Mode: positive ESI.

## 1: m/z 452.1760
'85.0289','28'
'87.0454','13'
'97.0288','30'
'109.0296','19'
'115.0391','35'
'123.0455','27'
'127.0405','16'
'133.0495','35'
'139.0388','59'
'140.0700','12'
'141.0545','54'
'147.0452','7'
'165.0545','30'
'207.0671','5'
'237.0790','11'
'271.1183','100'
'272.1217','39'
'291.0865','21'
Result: [M+NH4]+ of C18H26O12; a weak lead is COc1cc(OC2OC(COC3OCC(O)(CO)C3O)C(O)C(O)C2O)ccc1O or something close to it. RT = 0.6 min.
Peak assignments: 85.0289: C4H5O2+ | 97.0288: C5H5O2+ | 115.0391: C5H7O3+ | 133.0495: C5H9O4+ | 139.0388: C7H7O3+ | 141.0545: C7H9O3+ | 165.0545: C9H9O3+ | 237.0790: C15H11NO2+• | 271.1183: C13H19O6+ | 291.0865: C15H15O6+

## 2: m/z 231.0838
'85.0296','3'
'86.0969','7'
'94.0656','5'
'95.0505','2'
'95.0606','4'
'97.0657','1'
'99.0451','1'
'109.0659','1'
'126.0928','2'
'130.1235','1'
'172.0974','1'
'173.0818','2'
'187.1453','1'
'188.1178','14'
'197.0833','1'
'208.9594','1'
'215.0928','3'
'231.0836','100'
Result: Low-mass fragments fit 95.0606 C5H7N2+, 94.0656 C6H8N+. RT = 0.6 min

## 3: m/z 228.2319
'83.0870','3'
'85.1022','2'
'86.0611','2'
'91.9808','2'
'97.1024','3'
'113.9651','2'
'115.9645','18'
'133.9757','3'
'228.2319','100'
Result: Tentative composition C14H30NO+. A better scan would help confirm this. RT = 0.4 min

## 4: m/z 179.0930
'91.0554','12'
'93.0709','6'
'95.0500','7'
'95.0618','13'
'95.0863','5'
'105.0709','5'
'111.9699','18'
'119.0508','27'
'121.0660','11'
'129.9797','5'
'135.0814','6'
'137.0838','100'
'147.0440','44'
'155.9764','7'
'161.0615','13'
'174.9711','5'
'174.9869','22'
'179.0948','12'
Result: Tentative composition C8H11N4O+. A better scan would help confirm this. RT = 0.4 min

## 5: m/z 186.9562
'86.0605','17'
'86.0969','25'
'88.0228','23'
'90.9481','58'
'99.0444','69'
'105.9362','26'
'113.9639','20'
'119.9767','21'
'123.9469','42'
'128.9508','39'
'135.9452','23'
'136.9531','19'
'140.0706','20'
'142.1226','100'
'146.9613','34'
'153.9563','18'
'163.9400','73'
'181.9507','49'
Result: Reads as inorganic or metal-containing ion. A better scan would help confirm this. RT = 0.5 min

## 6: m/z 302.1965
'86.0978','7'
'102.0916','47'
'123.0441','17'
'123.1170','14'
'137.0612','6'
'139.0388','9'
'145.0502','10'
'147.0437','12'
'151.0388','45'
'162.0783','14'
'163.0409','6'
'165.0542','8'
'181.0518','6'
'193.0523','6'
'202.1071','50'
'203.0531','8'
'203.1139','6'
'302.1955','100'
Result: Tentative composition C15H28NO5+. RT = 0.6 min.
Candidates for C15H27NO5 [M+H]+, with the chance of each: CC1(C)CC(O)CC(C)(C)N1CCOC(=O)CCC(=O)O: 22% | CC1(C)CC(O)CC(C)(C)N1CCOC(=O)CCOC=O: 8% | something else: 70%
Peak assignments: 102.0916: C5H12NO+ | 123.0441: C7H7O2+ | 123.1170: C9H15+ | 139.0388: C7H7O3+ | 145.0502: C6H9O4+ | 147.0437: C9H7O2+ | 151.0388: C8H7O3+ | 165.0542: C9H9O3+ | 202.1071: C9H16NO4+ | 302.1955: C15H28NO5+ precursor

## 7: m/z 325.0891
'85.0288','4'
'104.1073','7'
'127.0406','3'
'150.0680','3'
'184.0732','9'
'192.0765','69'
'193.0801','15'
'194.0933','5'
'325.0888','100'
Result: Tentative composition C13H18NaO8+. RT = 0.5 min.
Peak assignments: 85.0288: C4H5O2+ | 184.0732: C9H12O4+• | 325.0888: C13H18NaO8+ precursor

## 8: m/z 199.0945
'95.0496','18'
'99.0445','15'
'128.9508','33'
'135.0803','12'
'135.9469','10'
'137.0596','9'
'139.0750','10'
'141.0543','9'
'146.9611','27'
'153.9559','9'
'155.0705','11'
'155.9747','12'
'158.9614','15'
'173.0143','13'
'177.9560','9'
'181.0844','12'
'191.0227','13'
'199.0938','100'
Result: Tentative composition C8H16NaO4+. Another ion of the same compound would help confirm this. RT = 0.5 min

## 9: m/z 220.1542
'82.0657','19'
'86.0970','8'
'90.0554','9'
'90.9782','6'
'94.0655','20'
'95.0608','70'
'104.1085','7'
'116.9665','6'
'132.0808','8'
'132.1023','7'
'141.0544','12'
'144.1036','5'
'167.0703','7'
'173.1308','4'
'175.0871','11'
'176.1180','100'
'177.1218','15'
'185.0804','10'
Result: Tentative composition C10H22NO4+. A better scan would help confirm this. Some main peaks are unassigned, so the spectrum may be mixed. RT = 0.6 min

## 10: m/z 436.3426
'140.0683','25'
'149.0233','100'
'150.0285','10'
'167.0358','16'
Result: Tentative composition C26H46NO4+. Class: Benzene and substituted derivatives. RT = 0.5 min.
Peak assignments: 149.0233: C8H5O3+

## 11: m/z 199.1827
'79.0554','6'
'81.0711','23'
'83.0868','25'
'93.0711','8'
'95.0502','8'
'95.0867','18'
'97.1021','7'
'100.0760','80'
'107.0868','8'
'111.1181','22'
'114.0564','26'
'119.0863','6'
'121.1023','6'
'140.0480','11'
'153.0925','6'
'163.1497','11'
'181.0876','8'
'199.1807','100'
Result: Low-mass fragments fit 100.0760 C5H10NO+. RT = 0.1 min

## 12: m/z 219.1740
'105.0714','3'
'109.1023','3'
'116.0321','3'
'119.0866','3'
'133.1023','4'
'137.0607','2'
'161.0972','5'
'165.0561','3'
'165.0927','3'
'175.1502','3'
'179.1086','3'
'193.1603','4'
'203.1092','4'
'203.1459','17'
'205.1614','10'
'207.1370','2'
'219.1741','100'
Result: Ion formula C15H23O+; adduct and structure open. RT = 0.3 min

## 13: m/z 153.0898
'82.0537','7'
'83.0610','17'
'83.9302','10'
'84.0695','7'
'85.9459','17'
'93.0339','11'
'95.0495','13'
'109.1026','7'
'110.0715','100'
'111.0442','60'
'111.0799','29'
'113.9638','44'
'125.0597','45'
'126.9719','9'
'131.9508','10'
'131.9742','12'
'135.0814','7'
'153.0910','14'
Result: Reads as inorganic or metal-containing ion. A better scan would help confirm this. RT = 0.5 min

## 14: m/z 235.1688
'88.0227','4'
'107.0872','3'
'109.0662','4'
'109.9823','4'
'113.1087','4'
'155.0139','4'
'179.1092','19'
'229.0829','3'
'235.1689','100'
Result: Ion formula C15H23O2+; adduct and structure open. A better scan would help confirm this. RT = 0.5 min

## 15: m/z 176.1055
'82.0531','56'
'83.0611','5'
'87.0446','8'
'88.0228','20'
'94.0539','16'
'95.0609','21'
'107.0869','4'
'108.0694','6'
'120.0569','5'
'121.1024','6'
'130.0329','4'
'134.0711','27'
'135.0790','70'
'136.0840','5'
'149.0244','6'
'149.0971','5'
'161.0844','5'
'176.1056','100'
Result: Low-mass fragments fit 134.0711 C7H8N3+, 87.0446 C4H7O2+, 83.0611 C4H7N2+. RT = 0.5 min

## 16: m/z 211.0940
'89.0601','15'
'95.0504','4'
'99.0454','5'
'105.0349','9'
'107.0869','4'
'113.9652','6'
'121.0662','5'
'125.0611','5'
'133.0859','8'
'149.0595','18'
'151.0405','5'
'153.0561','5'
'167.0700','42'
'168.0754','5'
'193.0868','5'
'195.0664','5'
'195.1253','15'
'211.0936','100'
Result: Tentative composition C9H16NaO4+. A better scan would help confirm this. RT = 0.6 min

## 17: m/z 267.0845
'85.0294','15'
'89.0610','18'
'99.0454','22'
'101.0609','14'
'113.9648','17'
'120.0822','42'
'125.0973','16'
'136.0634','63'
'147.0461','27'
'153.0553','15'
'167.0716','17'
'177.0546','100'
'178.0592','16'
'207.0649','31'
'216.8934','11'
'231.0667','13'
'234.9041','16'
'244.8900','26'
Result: Low-mass fragments fit 153.0553 C8H9O3+. RT = 0.6 min

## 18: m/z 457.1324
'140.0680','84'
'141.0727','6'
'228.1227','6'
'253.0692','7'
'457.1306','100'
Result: Ion formula C18H26NaO12+; adduct and structure open. Another ion of the same compound would help confirm this. RT = 0.6 min

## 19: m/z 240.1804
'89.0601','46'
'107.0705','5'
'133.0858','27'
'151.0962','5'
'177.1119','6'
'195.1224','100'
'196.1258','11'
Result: Likely 3,6,9,12-Tetraoxatetradecan-1-ol, CCOCCOCCOCCOCCO (C10H22O5, [M+NH4]+). Class: Organooxygen compounds. RT = 0.6 min.
Candidates for C10H22O5 [M+NH4]+, with the chance of each: 3,6,9,12-Tetraoxatetradecan-1-ol, CCOCCOCCOCCOCCO: 73% | something else: 27%
Peak assignments: 89.0601: C4H9O2+ | 107.0705: C4H11O3+ | 151.0962: C6H15O4+ (loss of C4H11NO) | 177.1119: C8H17O4+ (loss of C2H9NO) | 195.1224: C8H19O5+ (loss of C2H7N)

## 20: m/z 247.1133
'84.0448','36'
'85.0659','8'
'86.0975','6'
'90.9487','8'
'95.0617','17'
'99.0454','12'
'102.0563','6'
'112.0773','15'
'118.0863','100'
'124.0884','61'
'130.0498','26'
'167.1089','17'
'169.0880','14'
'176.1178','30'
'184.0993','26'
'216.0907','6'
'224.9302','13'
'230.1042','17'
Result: Low-mass fragments fit 84.0448 C4H6NO+. Commonly read as 84.0448 (glutamate or glutamine fragment), though other structures fit. RT = 0.6 min

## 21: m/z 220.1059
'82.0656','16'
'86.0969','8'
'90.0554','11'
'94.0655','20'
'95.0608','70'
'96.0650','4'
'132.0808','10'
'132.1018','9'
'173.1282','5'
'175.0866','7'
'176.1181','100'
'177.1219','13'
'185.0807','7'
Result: Low-mass fragments fit 95.0608 C5H7N2+, 94.0655 C6H8N+, 90.0554 C3H8NO2+, 86.0969 C5H12N+, 82.0656 C5H8N+. RT = 0.6 min

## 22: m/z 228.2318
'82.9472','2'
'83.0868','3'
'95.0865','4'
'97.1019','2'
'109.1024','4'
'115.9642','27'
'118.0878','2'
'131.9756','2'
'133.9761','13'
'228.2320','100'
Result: Ion formula C14H30NO+; adduct and structure open. A better scan would help confirm this. RT = 0.1 min

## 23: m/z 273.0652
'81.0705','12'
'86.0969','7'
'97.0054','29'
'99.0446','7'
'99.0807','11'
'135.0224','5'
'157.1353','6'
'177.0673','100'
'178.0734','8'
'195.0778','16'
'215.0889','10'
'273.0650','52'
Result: Low-mass fragments fit 99.0807 C6H11O+, 99.0446 C5H7O2+, 86.0969 C5H12N+, 81.0705 C6H9+. Candidate ion formulas, none certain: C14H15ClNaO2+ 0.08. RT = 0.6 min

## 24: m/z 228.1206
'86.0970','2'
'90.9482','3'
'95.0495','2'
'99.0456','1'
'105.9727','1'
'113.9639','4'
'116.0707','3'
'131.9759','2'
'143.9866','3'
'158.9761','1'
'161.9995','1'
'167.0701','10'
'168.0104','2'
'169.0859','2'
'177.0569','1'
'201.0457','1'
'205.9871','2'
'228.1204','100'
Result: Tentative composition C9H19NNaO4+. Another ion of the same compound would help confirm this. RT = 0.6 min

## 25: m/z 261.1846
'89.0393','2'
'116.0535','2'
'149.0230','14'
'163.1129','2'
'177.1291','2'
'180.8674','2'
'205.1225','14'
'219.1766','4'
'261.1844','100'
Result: Tentative composition C17H25O2+. A better scan would help confirm this. RT = 0.3 min

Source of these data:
Listed for the study as a whole: Homo sapiens, environmental samples
Acquired on: Orbitrap (Q-Exactive)
Study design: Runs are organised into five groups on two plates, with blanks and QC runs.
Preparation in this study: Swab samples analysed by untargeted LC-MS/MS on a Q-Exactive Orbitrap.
Material: swab
